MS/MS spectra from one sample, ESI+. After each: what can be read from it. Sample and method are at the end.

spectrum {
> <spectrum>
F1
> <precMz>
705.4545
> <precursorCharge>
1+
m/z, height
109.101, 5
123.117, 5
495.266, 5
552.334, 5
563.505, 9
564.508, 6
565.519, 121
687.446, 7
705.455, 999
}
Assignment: Tentative composition C38H66NaO10+. This ion alone may not settle the call. RT 8.3 min.

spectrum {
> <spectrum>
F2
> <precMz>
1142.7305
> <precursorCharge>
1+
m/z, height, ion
122.082, 40, 
123.042, 43, 
126.970, 60, 
322.009, 35, 
386.352, 54, C25H44N3+
619.540, 36, 
673.956, 35, 
891.441, 37, 
893.114, 42, 
1020.700, 40, C57H98NO14+
1038.713, 91, 
1062.718, 195, C58H100N3O14+ (loss of CH4O4)
1063.711, 40, 
1080.730, 567, C58H102N3O15+ (loss of CH2O3)
1081.731, 79, 
1098.740, 811, C58H104N3O16+ (loss of CO2)
1099.745, 167, 
1106.706, 146, C59H100N3O16+ (loss of 2 H2O)
1107.705, 50, 
1124.718, 336, C59H102N3O17+ (loss of H2O)
1125.718, 101, 
1142.730, 999, C59H104N3O18+ (precursor)
}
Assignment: [M+H]+ of C59H103N3O18; a weak lead is Niphimycin, CNC(=N)NCCCC=CCCCC(C)CC(C)C1OC(=O)C(C)C(O)C=CC(C)C(O)CC(O)C(C)C(O)CCC(C)C(O)CC2(O)OC(CC(OC(=O)CC(=O)O)CC(O)CC(O)C(C)C(O)C=CC=CC1C)CC(O)C2O or something close to it. Class: Macrolides and analogues. RT 8.2 min.
Candidates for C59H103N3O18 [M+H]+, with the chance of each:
  Niphimycin, CNC(=N)NCCCC=CCCCC(C)CC(C)C1OC(=O)C(C)C(O)C=CC(C)C(O)CC(O)C(C)C(O)CCC(C)C(O)CC2(O)OC(CC(OC(=O)CC(=O)O)CC(O)CC(O)C(C)C(O)C=CC=CC1C)CC(O)C2O, p=0.25
  Scopafungin, CC(CCCC=CCCCN(C)C(=N)N)CC(C)C1OC(=O)C(C)C(O)C=CC(C)C(O)C(C)C(O)C(C)C(O)CCCC(O)CC2(O)OC(CC(OC(=O)CC(=O)O)CC(O)CC(O)C(C)C(O)C=CC=CC1C)CC(O)C2O, p=0.21
  niphimycin C, CN=C(N)NCCCC=CCCCC(C)CC(C)C1OC(=O)C(C)C(O)C=CC(C)C(O)CC(O)C(C)C(O)CCC(C)C(O)CC2(O)OC(CC(O)CC(OC(=O)CC(=O)O)CC(O)C(C)C(O)C=CC=CC1C)CC(O)C2O, p=0.11
  other, p=0.43

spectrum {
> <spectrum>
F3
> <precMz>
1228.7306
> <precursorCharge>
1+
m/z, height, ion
386.354, 122, C27H46O+•
760.586, 91, C49H78NO5+
1044.714, 116, 
1062.722, 209, 
1080.731, 93, C58H102N3O15+
1086.717, 98, 
1104.727, 230, 
1105.732, 106, 
1106.710, 186, C59H100N3O16+
1122.741, 696, C60H104N3O16+
1123.748, 138, C60H105N3O16+•
1124.724, 112, C61H104O18+•
1140.751, 628, C60H106N3O17+ (loss of C2O4)
1141.755, 176, 
1148.720, 206, C61H102N3O17+ (loss of CH4O4)
1166.730, 563, C61H104N3O18+ (loss of CH2O3)
1167.731, 184, 
1184.741, 999, C61H106N3O19+ (loss of CO2)
1185.743, 230, 
1210.721, 369, C62H104N3O20+ (loss of H2O)
1211.726, 106, 
1228.730, 926, C62H106N3O21+ (precursor)
}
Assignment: [M+H]+ of C62H105N3O21; a weak lead is Niphimycin E, CNC(=N)NCCCC=CCCCC(C)CC(C)C1OC(=O)C(C)C(O)C=CC(C)C(O)CC(O)C(C)C(O)CCC(C)C(OC(=O)CC(=O)O)CC2(O)OC(CC(OC(=O)CC(=O)O)CC(O)CC(O)C(C)C(O)C=CC=CC1C)CC(O)C2O or something close to it. Class: Carboxylic acids and derivatives. RT 8.3 min.
Candidates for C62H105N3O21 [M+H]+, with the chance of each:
  19-O-malonylniphimycin, CNC(=N)NCCCC=CCCCC(C)CC(C)C1OC(=O)C(C)C(O)C=CC(C)C(O)CC(O)C(C)C(O)CCC(C)C(O)CC2(O)OC(CC(OC(=O)CC(=O)O)CC(O)CC(O)C(C)C(O)C=CC=CC1C)CC(OC(=O)CC(=O)O)C2O, p=0.16
  Niphimycin D, CN=C(N)NCCCC=CCCCC(C)CC(C)C1OC(=O)C(C)C(O)C=CC(C)C(O)CC(O)C(C)C(O)CCC(C)C(O)CC2(O)OC(CC(O)CC(OC(=O)CC(=O)O)CC(O)C(C)C(O)C=CC=CC1C)CC(OC(=O)CC(=O)O)C2O, p=0.09
  Niphimycin E, CNC(=N)NCCCC=CCCCC(C)CC(C)C1OC(=O)C(C)C(O)C=CC(C)C(O)CC(O)C(C)C(O)CCC(C)C(OC(=O)CC(=O)O)CC2(O)OC(CC(OC(=O)CC(=O)O)CC(O)CC(O)C(C)C(O)C=CC=CC1C)CC(O)C2O, p=0.04
  CNC(=N)NCCCC=CCCCC(C)CC(C)C1OC(=O)C(C)C(O)C=CC(C)C(O)CC(O)C(C)C(O)CCC(C)C(O)CC2(O)OC(CC(OC(=O)CC(=O)O)CC(O)CC(O)C(C)C(O)C=CC=CC1C)CC(O)C2OC(=O)CC(=O)O, p=0.03
  other, p=0.68

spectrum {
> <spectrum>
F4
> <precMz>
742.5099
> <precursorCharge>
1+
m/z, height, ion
107.085, 171, C8H11+
125.096, 444, C8H13O+
149.096, 204, C10H13O+
167.107, 190, C10H15O2+
207.138, 215, C13H19O2+
247.169, 201, C16H23O2+
263.164, 163, C16H23O3+
265.180, 558, C16H25O3+
321.206, 183, C19H29O4+
331.227, 212, C21H31O3+
349.237, 162, C21H33O4+
407.279, 155, C24H39O5+
449.289, 159, C26H41O6+
461.327, 259, C28H45O5+
479.315, 170, 
497.326, 183, 
515.336, 215, 
621.415, 243, 
639.425, 454, C39H59O7+
657.436, 999, C39H61O8+ (loss of CH11NO3)
658.439, 216, 
675.446, 322, C39H63O9+ (loss of CH9NO2)
}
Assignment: [M+NH4]+ of C40H68O11; best candidate, uncertain: Nigericin, COC1CC(CC2CCC(C)C(C(C)C(=O)O)O2)OC2(OC(C)(C3CCC(C)(C4OC(C5OC(O)(CO)C(C)CC5C)CC4C)O3)CC2C)C1C. RT 8.2 min.
Candidates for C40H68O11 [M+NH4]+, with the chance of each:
  Nigericin, COC1CC(CC2CCC(C)C(C(C)C(=O)O)O2)OC2(OC(C)(C3CCC(C)(C4OC(C5OC(O)(CO)C(C)CC5C)CC4C)O3)CC2C)C1C, p=0.53
  Abierixin, COC1CC(CC(O)CCC(C)C=C(C)C(=O)O)OC2(OC(C)(C3CCC(C)(C4OC(C5OC(O)(CO)C(C)CC5C)CC4C)O3)CC2C)C1C, p=0.14
  other, p=0.33

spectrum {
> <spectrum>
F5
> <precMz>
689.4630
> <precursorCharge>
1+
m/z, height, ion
107.086, 499, C8H11+
109.101, 348, C8H13+
121.101, 157, C9H13+
123.080, 285, C8H11O+
125.096, 999, C8H13O+
127.112, 155, C8H15O+
135.080, 197, C9H11O+
137.096, 189, C9H13O+
149.096, 882, C10H13O+
159.117, 148, C12H15+
161.133, 143, C12H17+
167.107, 206, C10H15O2+
177.127, 166, C12H17O+
207.138, 207, C13H19O2+
223.133, 146, C13H19O3+
247.169, 337, C16H23O2+
265.180, 235, C16H25O3+
331.227, 266, C21H31O3+
389.268, 147, C24H37O4+
621.415, 154, C39H57O6+ (loss of CH8O3)
639.426, 293, C39H59O7+ (loss of CH6O2)
657.438, 175, 
}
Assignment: Tentative composition C40H65O9+. RT 8.2 min.
Candidates, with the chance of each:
  Nigericin, COC1CC(CC2CCC(C)C(C(C)C(=O)O)O2)OC2(OC(C)(C3CCC(C)(C4OC(C5OC(O)(CO)C(C)CC5C)CC4C)O3)CC2C)C1C as [M+H-2H2O]+, p=0.20
  COC1CC(CC2CCC(C)C(C(C)C(=O)O)O2)OC2(OC(C)(C3CCC(C)(C4OC(C5OC(C=O)C(C)CC5C)CC4C)O3)CC2C)C1C as [M+H-H2O]+, p=0.07
  Abierixin, COC1CC(CC(O)CCC(C)C=C(C)C(=O)O)OC2(OC(C)(C3CCC(C)(C4OC(C5OC(O)(CO)C(C)CC5C)CC4C)O3)CC2C)C1C as [M+H-2H2O]+, p=0.06
  other, p=0.67

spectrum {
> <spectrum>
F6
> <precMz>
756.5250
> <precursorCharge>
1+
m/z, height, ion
107.085, 204, C8H11+
125.096, 725, C8H13O+
137.096, 156, C9H13O+
149.096, 250, C10H13O+
167.107, 312, C10H15O2+
207.138, 237, C13H19O2+
247.169, 268, C16H23O2+
265.180, 757, C16H25O3+
321.206, 168, C19H29O4+
331.226, 288, C21H31O3+
349.237, 231, C21H33O4+
407.279, 220, C24H39O5+
461.327, 325, C28H45O5+
515.336, 213, 
621.415, 200, 
639.425, 442, C39H59O7+
653.441, 163, C40H61O7+
657.436, 999, C39H61O8+ (loss of C2H13NO3)
658.440, 207, 
671.452, 329, C40H63O8+ (loss of CH11NO3)
675.447, 308, C39H63O9+ (loss of C2H11NO2)
689.462, 159, C40H65O9+ (loss of CH9NO2)
}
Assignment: [M+NH4]+ of C41H70O11; a weak lead is COCC1(O)OC(C2CC(C)C(C3(C)CCC(C4(C)CC(C)C5(OC(CC6CCC(C)C(C(C)C(=O)O)O6)CC(OC)C5C)O4)O3)O2)C(C)CC1C or something close to it. RT 8.2 min.

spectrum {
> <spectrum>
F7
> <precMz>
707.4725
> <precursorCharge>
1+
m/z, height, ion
107.085, 465, C8H11+
109.101, 203, C8H13+
121.101, 134, C9H13+
123.080, 231, C8H11O+
125.096, 904, C8H13O+
135.080, 130, C9H11O+
137.096, 248, C9H13O+
143.107, 142, C8H15O2+
149.096, 502, C10H13O+
153.091, 145, C9H13O2+
159.117, 173, C12H15+
167.107, 652, C10H15O2+
177.127, 166, C12H17O+
205.122, 125, C13H17O2+
207.138, 131, C13H19O2+
247.169, 310, C16H23O2+
263.164, 184, C16H23O3+
265.180, 999, C16H25O3+
331.227, 128, C21H31O3+
565.519, 125, 
639.425, 127, C39H59O7+ (loss of CH8O3)
657.436, 135, C39H61O8+ (loss of CH6O2)
}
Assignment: Composition C40H67O10+; not identified further. RT 8.2 min.
Candidates, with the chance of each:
  Nigericin, COC1CC(CC2CCC(C)C(C(C)C(=O)O)O2)OC2(OC(C)(C3CCC(C)(C4OC(C5OC(O)(CO)C(C)CC5C)CC4C)O3)CC2C)C1C as [M+H-H2O]+, p=0.20
  COC1CC(CC2CCC(C)C(C(C)C(=O)O)O2)OC2(OC(C)(C3CCC(C)(C4OC(C5OC(C=O)C(C)CC5C)CC4C)O3)CC2C)C1C as [M+H]+, p=0.08
  Abierixin, COC1CC(CC(O)CCC(C)C=C(C)C(=O)O)OC2(OC(C)(C3CCC(C)(C4OC(C5OC(O)(CO)C(C)CC5C)CC4C)O3)CC2C)C1C as [M+H-H2O]+, p=0.06
  other, p=0.66

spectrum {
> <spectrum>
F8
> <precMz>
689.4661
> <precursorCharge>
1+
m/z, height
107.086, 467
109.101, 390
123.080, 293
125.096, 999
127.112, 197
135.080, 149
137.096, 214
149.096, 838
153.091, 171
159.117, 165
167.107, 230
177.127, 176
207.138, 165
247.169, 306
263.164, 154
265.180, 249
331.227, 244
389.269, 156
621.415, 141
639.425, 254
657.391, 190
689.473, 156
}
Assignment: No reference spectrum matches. Formula: undetermined. Fragments with one fitting formula: 167.107 C10H15O2+, 159.117 C12H15+, 153.091 C9H13O2+, 149.096 C10H13O+, 137.096 C9H13O+, 135.080 C9H11O+, 127.112 C8H15O+, 125.096 C8H13O+, 123.080 C8H11O+, 109.101 C8H13+, 107.086 C8H11+. RT 8.2 min.

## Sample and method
Organism or sample type: Streptomyces sp.
Instrument: Q Exactive
Run details: method: C18 reversed phase, positive mode DDA, Q Exactive; extract: methanol; time: 14 days; material: culture extract; medium: ISP-2 agar
Project: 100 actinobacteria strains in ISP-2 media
